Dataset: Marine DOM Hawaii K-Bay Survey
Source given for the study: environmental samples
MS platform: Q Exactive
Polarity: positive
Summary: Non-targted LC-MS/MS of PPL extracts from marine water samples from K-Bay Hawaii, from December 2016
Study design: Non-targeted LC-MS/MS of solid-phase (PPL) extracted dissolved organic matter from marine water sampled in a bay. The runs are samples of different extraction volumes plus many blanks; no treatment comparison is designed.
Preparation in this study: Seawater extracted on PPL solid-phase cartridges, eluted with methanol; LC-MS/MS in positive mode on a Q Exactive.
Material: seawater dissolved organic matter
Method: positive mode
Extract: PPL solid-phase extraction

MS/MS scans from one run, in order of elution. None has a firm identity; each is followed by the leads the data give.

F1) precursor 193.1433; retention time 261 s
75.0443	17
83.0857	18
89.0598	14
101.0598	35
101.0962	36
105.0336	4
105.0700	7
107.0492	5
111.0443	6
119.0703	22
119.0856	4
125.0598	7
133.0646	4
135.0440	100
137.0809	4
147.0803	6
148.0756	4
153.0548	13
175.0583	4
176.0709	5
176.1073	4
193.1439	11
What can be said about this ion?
Fragments with one fitting formula: 119.0703 C5H11O3+, 89.0598 C4H9O2+, 75.0443 C3H7O2+.

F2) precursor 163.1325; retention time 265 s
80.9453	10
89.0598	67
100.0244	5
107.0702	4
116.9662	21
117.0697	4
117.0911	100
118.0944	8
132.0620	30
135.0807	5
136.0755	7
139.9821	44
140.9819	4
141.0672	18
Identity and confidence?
Fragments with one fitting formula: 89.0598 C4H9O2+.

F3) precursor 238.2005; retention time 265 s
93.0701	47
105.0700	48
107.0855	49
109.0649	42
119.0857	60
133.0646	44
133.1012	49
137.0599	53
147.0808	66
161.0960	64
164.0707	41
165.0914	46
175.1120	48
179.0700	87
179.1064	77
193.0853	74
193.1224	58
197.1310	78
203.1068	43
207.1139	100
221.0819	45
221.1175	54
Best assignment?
Unassigned.
